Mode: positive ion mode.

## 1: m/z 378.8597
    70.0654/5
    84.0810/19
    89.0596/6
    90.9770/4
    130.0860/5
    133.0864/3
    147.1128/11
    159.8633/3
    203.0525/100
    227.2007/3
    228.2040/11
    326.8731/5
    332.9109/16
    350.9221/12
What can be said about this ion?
Fragments with one fitting formula: 147.1128 C6H15N2O2+, 89.0596 C4H9O2+, 84.0810 C5H10N+. Often a marker: 84.0810 (lysine or pipecolate immonium); isomers are possible. No formula scored well. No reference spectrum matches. Eluted at 0.2 min.

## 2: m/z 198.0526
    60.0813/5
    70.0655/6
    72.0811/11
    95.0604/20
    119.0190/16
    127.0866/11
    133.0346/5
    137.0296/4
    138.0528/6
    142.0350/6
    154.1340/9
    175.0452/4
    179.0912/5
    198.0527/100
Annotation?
Best ion formula, uncertain: C7H13KNO3+. Another ion of the same compound would help confirm this. Eluted at 0.3 min.

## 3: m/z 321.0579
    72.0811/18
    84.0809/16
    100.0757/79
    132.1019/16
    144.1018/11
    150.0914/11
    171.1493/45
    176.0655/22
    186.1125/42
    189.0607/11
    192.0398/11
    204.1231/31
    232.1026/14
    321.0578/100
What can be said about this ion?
Fragments with one fitting formula: 84.0809 C5H10N+, 72.0811 C4H10N+. Often a marker: 84.0809 (lysine or pipecolate immonium); isomers are possible. No formula scored well. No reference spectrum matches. Eluted at 0.3 min.

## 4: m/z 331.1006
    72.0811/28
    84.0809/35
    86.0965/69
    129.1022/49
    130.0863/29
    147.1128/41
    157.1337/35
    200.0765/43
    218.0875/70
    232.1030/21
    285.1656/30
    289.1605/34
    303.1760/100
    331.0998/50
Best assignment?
Fragments with one fitting formula: 147.1128 C6H15N2O2+, 86.0965 C5H12N+, 84.0809 C5H10N+, 72.0811 C4H10N+. Often a marker: 86.0965 (leucine or isoleucine immonium), 84.0809 (lysine or pipecolate immonium); isomers are possible. No formula scored well. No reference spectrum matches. Eluted at 0.3 min.

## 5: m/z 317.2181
    72.0811/33 (C4H10N+)
    84.0809/65 (C5H10N+)
    86.0965/100 (C5H12N+)
    120.0808/28 (C8H10N+ (C6H19N3O4 lost))
    129.1022/68 (C6H13N2O+ (C8H16N2O3 lost))
    130.0499/14 (C5H8NO3+ (C9H21N3O lost))
    130.0863/46 (C6H12NO2+ (C8H17N3O2 lost))
    133.0607/13 (C4H9N2O3+ (C10H20N2O lost))
    143.1180/79 (C7H15N2O+ (C7H14N2O3 lost))
    147.0765/16 (C5H11N2O3+ (C9H18N2O lost))
    147.1128/59 (C6H15N2O2+ (C8H14N2O2 lost))
    157.1337/20 (C8H17N2O+ (C6H12N2O3 lost))
    166.0864/21 (C9H12NO2+ (C5H17N3O2 lost))
    317.2185/45 (C14H29N4O4+ precursor)
What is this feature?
[M+H]+ of C14H28N4O4; a weak lead is isoleucylglycyllysine, CCC(C)C(N)C(=O)NCC(=O)NC(CCCCN)C(=O)O or something close to it. Eluted at 0.4 min.
Ranked candidates for C14H28N4O4 [M+H]+: 0.09 leucylglycyllysine, CC(C)CC(N)C(=O)NCC(=O)NC(CCCCN)C(=O)O; 0.07 isoleucylglycyllysine, CCC(C)C(N)C(=O)NCC(=O)NC(CCCCN)C(=O)O; 0.04 glycylisoleucyllysine, CCC(C)C(NC(=O)CN)C(=O)NC(CCCCN)C(=O)O; 0.80 none of these

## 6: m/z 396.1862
    73.0287/18 (C3H5O2+)
    86.0965/19 (C5H12N+)
    132.1019/12 (C6H14NO2+)
    182.1176/13 (C10H16NO2+)
    200.1281/41 (C10H18NO3+ (C6H12O7 lost))
    218.1389/16 (C10H20NO4+ (C6H10O6 lost))
    228.1232/78 (C11H18NO4+ (C5H12O6 lost))
    246.1335/100 (C11H20NO5+ (C5H10O5 lost))
    247.1369/6
    264.1440/6 (C11H22NO6+ (C5H8O4 lost))
    311.1595/5
    332.1699/5 (C15H26NO7+ (CH2O2 + H2O lost))
    378.1760/13 (C16H28NO9+ (H2O lost))
    396.1846/6 (C16H30NO10+ precursor)
Which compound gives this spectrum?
Likely formula C16H29NO10 ([M+H]+, ion C16H30NO10+). Eluted at 0.4 min.

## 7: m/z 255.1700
    62.0604/14 (C2H8NO+ (C11H15NO2 lost))
    70.0654/10 (C4H8N+ (C9H15NO3 lost))
    72.0811/10 (C4H10N+ (C9H13NO3 lost))
    84.0809/35 (C5H10N+ (C8H13NO3 lost))
    110.0713/70
    126.0550/14 (C6H8NO2+ (C7H15NO lost))
    130.0863/13 (C6H12NO2+ (C7H11NO lost))
    142.0476/15
    156.0768/11
    165.1387/15 (C10H17N2+ (C3H6O3 lost))
    185.0919/10 (C8H13N2O3+ (C5H10 lost))
    195.1124/35 (C10H15N2O2+ (C3H8O lost))
    195.1487/10 (C11H19N2O+ (C2H4O2 lost))
    255.1702/100 (C13H23N2O3+ precursor)
What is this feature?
Likely formula C13H22N2O3 ([M+H]+, ion C13H23N2O3+). A better scan would help confirm this. Eluted at 0.5 min.

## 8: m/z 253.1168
    60.0448/55 (C2H6NO+ (C10H11NO3 lost))
    70.0654/15 (C4H8N+ (C8H9NO4 lost))
    87.0441/21 (C4H7O2+ (C8H10N2O2 lost))
    89.0597/40 (C4H9O2+ (C8H8N2O2 lost))
    103.0390/58 (C4H7O3+ (C8H10N2O lost))
    120.0808/100 (C8H10N+ (C4H7NO4 lost))
    121.0855/13
    133.0859/21 (C6H13O3+ (C6H4N2O lost))
    136.0757/29 (C8H10NO+ (C4H7NO3 lost))
    165.0547/24 (C9H9O3+ (C3H8N2O lost))
    166.0863/88 (C9H12NO2+ (C3H5NO2 lost))
    182.0812/38 (C9H12NO3+ (C3H5NO lost))
    207.1116/26 (C11H15N2O2+ (CH2O2 lost))
    253.1190/29 (C12H17N2O4+ precursor)
Annotation?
Likely Ser-phe, NC(CO)C(=O)NC(Cc1ccccc1)C(=O)O or a close isomer (C12H16N2O4, [M+H]+). Likely class: Carboxylic acids and derivatives. Eluted at 0.5 min.
Ranked candidates for C12H16N2O4 [M+H]+: 0.75 Ser-phe, NC(CO)C(=O)NC(Cc1ccccc1)C(=O)O; 0.25 none of these

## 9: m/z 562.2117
    73.0287/10 (C3H5O2+)
    86.0965/16 (C5H12N+)
    97.0285/7 (C5H5O2+)
    115.0390/9 (C5H7O3+)
    116.0706/8 (C5H10NO2+)
    120.0808/22 (C8H10N+)
    166.0864/18 (C9H12NO2+)
    198.0914/8 (C13H12NO+)
    216.1021/10 (C13H14NO2+)
    234.1125/27 (C13H16NO3+)
    244.0969/8 (C14H14NO3+)
    262.1072/79 (C14H16NO4+)
    280.1176/100 (C14H18NO5+)
    412.1604/18 (C19H26NO9+ (C5H10O5 lost))
Identity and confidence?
Best ion formula, uncertain: C24H36NO14+. Eluted at 0.5 min.

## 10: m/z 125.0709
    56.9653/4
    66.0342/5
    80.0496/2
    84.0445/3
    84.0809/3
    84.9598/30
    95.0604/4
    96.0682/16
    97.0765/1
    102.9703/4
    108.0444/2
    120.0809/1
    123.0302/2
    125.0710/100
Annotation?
Likely formula C6H8N2O ([M+H]+, ion C6H9N2O+). Eluted at 0.6 min.

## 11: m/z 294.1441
    70.0654/4 (C4H8N+)
    84.0445/5 (C4H6NO+)
    84.0809/70 (C5H10N+)
    86.0965/39 (C5H12N+)
    120.0808/100 (C8H10N+ (C6H10N2O4 lost))
    129.1022/22 (C6H13N2O+ (C8H7NO3 lost))
    130.0863/5 (C6H12NO2+ (C8H8N2O2 lost))
    147.1127/7 (C6H15N2O2+ (C8H5NO2 lost))
    166.0863/9 (C9H12NO2+ (C5H8N2O2 lost))
    191.1178/35 (C11H15N2O+ (C3H5NO3 lost))
    219.1130/6 (C12H15N2O2+ (C2H5NO2 lost))
    223.1078/7 (C11H15N2O3+ (C3H5NO lost))
    231.1130/5 (C13H15N2O2+ (CH5NO2 lost))
    277.1541/5
Best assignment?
[M+H]+ of C14H19N3O4; a weak lead is Gln-Phe, NC(=O)CCC(N)C(=O)NC(Cc1ccccc1)C(=O)O or something close to it. Eluted at 0.6 min.
Ranked candidates for C14H19N3O4 [M+H]+: 0.60 Gln-Phe, NC(=O)CCC(N)C(=O)NC(Cc1ccccc1)C(=O)O; 0.40 none of these

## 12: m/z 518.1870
    72.0810/18 (C4H10N+)
    85.0285/21 (C4H5O2+)
    86.0965/32 (C5H12N+)
    116.0707/40 (C5H10NO2+)
    120.0808/39 (C8H10N+)
    132.0808/31 (C9H10N+)
    136.0757/28 (C8H10NO+)
    166.0864/27 (C9H12NO2+)
    198.0913/31 (C13H12NO+)
    244.0968/100 (C14H14NO3+)
    264.1229/20 (C14H18NO4+)
    279.1339/22
    292.1175/31 (C15H18NO5+)
    310.1277/48 (C15H20NO6+)
Identity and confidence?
Best ion formula, uncertain: C22H32NO13+. Eluted at 0.6 min.

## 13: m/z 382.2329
    72.0811/52 (C4H10N+)
    84.0809/8 (C5H10N+)
    86.0965/100 (C5H12N+)
    110.0713/24 (C5H8N3+)
    120.0808/8 (C8H10N+)
    129.1023/4
    132.1020/8 (C6H14NO2+)
    136.0758/20 (C8H10NO+)
    152.0707/4
    156.0769/18 (C6H10N3O2+)
    185.1648/6 (C10H21N2O+ (C9H11NO4 lost))
    189.1233/5 (C8H17N2O3+ (C11H15NO2 lost))
    231.1704/47 (C11H23N2O3+ (C8H9NO2 lost))
    235.1441/8 (C13H19N2O2+ (C6H13NO3 lost))
What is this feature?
Best ion formula, uncertain: C19H32N3O5+. Eluted at 0.6 min.

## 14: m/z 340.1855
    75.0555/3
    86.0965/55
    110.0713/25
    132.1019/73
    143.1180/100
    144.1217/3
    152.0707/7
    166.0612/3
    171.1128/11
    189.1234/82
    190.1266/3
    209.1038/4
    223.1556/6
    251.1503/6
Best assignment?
Fragments with one fitting formula: 86.0965 C5H12N+. Often a marker: 86.0965 (leucine or isoleucine immonium); isomers are possible. Ranked ion formulas (unconfirmed): C16H26N3O5+ (93% of fragment height). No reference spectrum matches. Eluted at 0.6 min.

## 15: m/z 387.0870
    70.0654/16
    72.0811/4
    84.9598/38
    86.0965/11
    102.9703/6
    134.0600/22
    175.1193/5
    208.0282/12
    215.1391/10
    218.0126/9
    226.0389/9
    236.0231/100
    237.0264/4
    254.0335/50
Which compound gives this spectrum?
Fragments with one fitting formula: 86.0965 C5H12N+, 70.0654 C4H8N+. Often a marker: 70.0654 (proline immonium); isomers are possible. Ranked ion formulas (unconfirmed): C17H21Cl2N2O4+ (97% of fragment height). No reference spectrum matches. Eluted at 0.6 min.

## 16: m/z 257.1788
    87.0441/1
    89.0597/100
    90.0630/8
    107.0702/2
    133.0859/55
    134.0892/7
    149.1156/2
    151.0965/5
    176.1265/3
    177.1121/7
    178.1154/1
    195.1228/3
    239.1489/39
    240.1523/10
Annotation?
Best ion formula, uncertain: C10H26NO6+. What was isolated is the M+1 isotope of that ion. Eluted at 0.7 min.

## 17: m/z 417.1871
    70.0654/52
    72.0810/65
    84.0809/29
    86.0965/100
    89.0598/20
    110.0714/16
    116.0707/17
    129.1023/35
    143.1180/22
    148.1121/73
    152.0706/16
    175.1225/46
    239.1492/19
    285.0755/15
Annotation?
Fragments with one fitting formula: 148.1121 C10H14N+, 116.0707 C5H10NO2+, 89.0598 C4H9O2+, 86.0965 C5H12N+, 84.0809 C5H10N+, 72.0810 C4H10N+, 70.0654 C4H8N+. Often a marker: 89.0598 (polyethylene glycol unit), 86.0965 (leucine or isoleucine immonium), 84.0809 (lysine or pipecolate immonium); isomers are possible. Ranked ion formulas (unconfirmed): C18H29N2O9+ (96% of fragment height). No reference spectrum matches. Eluted at 0.7 min.

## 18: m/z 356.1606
    86.0965/4
    89.0597/2
    118.0862/7 (C5H12NO2+)
    120.0808/2
    132.0807/3
    144.0808/4
    146.0600/24 (C9H8NO+)
    159.0918/3
    188.0706/100 (C11H10NO2+ (C8H12N2O2 lost))
    189.0740/6
    205.0972/22 (C11H13N2O2+ (C8H9NO2 lost))
    292.1172/3
    320.1126/3
    338.1231/3
Which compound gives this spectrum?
Best ion formula, uncertain: C19H22N3O4+. Eluted at 0.7 min.
Ranked candidates for C19H21N3O4 [M+H]+: 0.20 Cc1noc(C)c1CCC(=O)NC(Cc1c[nH]c2ccccc12)C(=O)O; 0.04 Cc1ncc(CO)c(CNC(Cc2c[nH]c3ccccc23)C(=O)O)c1O; 0.76 none of these

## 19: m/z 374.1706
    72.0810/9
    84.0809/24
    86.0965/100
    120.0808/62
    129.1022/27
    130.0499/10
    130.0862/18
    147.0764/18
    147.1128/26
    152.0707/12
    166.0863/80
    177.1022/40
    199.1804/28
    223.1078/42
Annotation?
Ranked ion formulas (unconfirmed): C19H24N3O5+ (92% of fragment height). The first would be C19H23N3O5 as [M+H]+. If C19H24N3O5+: fragment formulas: 223.1078 C11H15N2O3+, 177.1022 C10H13N2O+, 166.0863 C9H12NO2+, 152.0707 C8H10NO2+, 147.1128 C6H15N2O2+, 147.0764 C5H11N2O3+, 130.0862 C6H12NO2+, 130.0499 C5H8NO3+, 129.1022 C6H13N2O+, 120.0808 C8H10N+, 86.0965 C5H12N+, 84.0809 C5H10N+, 72.0810 C4H10N+. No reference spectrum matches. Eluted at 0.7 min.

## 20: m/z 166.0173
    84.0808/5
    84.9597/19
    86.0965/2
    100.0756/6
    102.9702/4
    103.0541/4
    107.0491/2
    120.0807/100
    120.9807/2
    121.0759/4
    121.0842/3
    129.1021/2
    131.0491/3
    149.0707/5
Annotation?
No formula scored well. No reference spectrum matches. Eluted at 0.7 min.

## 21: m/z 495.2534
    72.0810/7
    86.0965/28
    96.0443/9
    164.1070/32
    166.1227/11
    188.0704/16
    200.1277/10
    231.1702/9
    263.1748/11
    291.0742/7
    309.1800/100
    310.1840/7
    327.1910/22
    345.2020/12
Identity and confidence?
Fragments with one fitting formula: 86.0965 C5H12N+, 72.0810 C4H10N+. Often a marker: 86.0965 (leucine or isoleucine immonium); isomers are possible. No formula scored well. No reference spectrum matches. Eluted at 0.8 min.

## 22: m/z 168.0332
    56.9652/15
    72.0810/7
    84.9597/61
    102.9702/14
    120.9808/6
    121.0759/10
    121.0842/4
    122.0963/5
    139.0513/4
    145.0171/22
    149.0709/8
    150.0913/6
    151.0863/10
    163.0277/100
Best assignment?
Fragments with one fitting formula: 72.0810 C4H10N+. No formula scored well. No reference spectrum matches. Eluted at 0.9 min.

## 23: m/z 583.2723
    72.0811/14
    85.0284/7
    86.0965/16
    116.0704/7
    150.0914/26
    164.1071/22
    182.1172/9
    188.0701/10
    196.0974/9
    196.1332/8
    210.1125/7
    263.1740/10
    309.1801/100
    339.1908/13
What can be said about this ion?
Fragments with one fitting formula: 116.0704 C5H10NO2+, 86.0965 C5H12N+, 85.0284 C4H5O2+, 72.0811 C4H10N+. Often a marker: 86.0965 (leucine or isoleucine immonium); isomers are possible. No formula scored well. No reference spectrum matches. Eluted at 0.9 min.

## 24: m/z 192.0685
    56.0500/27 (C3H6N+ (C4H8O3S lost))
    84.0809/20 (C5H10N+ (C2H4O3S lost))
    84.9598/20
    86.0965/43 (C5H12N+ (C2H2O3S lost))
    87.0441/100 (C4H7O2+ (C3H7NOS lost))
    98.0601/57 (C5H8NO+ (C2H6O2S lost))
    104.0528/89 (C4H10NS+ (C3H4O3 lost))
    133.0318/28 (C5H9O2S+ (C2H5NO lost))
    144.0656/76 (C6H10NO3+ (CH4S lost))
    148.1121/32
    150.0584/39 (C5H12NO2S+ (C2H2O lost))
    156.0768/30
    163.0278/82
    170.0662/38
What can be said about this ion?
Best ion formula, uncertain: C7H14NO3S+. The call may need more than this one scan. Eluted at 0.9 min.
Ranked candidates for C7H13NO3S [M+H]+: 0.54 N-acetyl-dl-methionine, CSCCC(NC(C)=O)C(=O)O; 0.46 none of these

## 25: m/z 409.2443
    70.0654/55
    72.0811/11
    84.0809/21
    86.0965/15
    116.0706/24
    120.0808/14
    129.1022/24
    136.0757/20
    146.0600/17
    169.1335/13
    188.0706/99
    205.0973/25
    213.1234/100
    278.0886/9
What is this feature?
Fragments with one fitting formula: 120.0808 C8H10N+, 116.0706 C5H10NO2+, 86.0965 C5H12N+, 84.0809 C5H10N+, 72.0811 C4H10N+, 70.0654 C4H8N+. Often a marker: 84.0809 (lysine or pipecolate immonium), 70.0654 (proline immonium); isomers are possible. Ranked ion formulas (unconfirmed): C20H33N4O5+ (98% of fragment height). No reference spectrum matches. Eluted at 0.9 min.

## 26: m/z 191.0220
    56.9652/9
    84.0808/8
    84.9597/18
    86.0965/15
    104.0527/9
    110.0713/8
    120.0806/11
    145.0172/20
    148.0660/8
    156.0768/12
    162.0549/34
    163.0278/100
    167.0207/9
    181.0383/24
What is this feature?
Probably not a sample metabolite as such: calcium adduct ion, CaC6H10NO2Na+. Eluted at 1.0 min.

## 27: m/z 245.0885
    69.0702/6 (C5H9+ (C6H5N2NaO3 lost))
    70.0654/7 (C4H8N+ (C7H6NNaO3 lost))
    72.0810/24 (C4H10N+ (C7H4NNaO3 lost))
    84.0808/13 (C5H10N+ (C6H4NNaO3 lost))
    86.0965/100 (C5H12N+ (C6H2NNaO3 lost))
    105.0699/8 (C8H9+ (C3H5N2NaO3 lost))
    129.1021/8
    130.0862/7 (C6H12NO2+ (C5H2NNaO lost))
    144.0808/22 (C10H10N+ (CH4NNaO3 lost))
    147.1127/6
    163.0277/6
    170.0600/9 (C11H8NO+ (H6NNaO2 lost))
    181.1335/7
    227.1392/5
What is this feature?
[M+Na]+ of C11H14N2O3; a weak lead is Glycyl-phenylalanine, NCC(=O)NC(Cc1ccccc1)C(=O)O or something close to it. Another ion of the same compound would help confirm this. Eluted at 1.0 min.

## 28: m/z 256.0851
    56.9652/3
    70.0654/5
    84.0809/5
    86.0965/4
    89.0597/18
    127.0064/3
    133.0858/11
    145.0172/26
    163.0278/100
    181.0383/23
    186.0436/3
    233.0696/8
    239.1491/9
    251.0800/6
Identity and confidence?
Fragments with one fitting formula: 89.0597 C4H9O2+, 70.0654 C4H8N+. Often a marker: 89.0597 (polyethylene glycol unit); isomers are possible. No formula scored well. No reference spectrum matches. Eluted at 1.0 min.

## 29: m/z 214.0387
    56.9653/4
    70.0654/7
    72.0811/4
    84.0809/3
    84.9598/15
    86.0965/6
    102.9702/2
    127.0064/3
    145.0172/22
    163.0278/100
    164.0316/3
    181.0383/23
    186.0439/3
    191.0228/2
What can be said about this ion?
Best ion formula, uncertain: C14H4N3+. May be an in-source fragment. Eluted at 1.0 min.

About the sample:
Organism: Homo sapiens
Acquired on: Q Exactive
Study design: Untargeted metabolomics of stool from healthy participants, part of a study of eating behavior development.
Sample metadata: extract: ethanol-water (9:1); material: stool; clinical group: healthy; method: C18 RP-UHPLC, Q Exactive, positive mode
Dataset: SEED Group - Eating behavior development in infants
Tags: Metabolomics
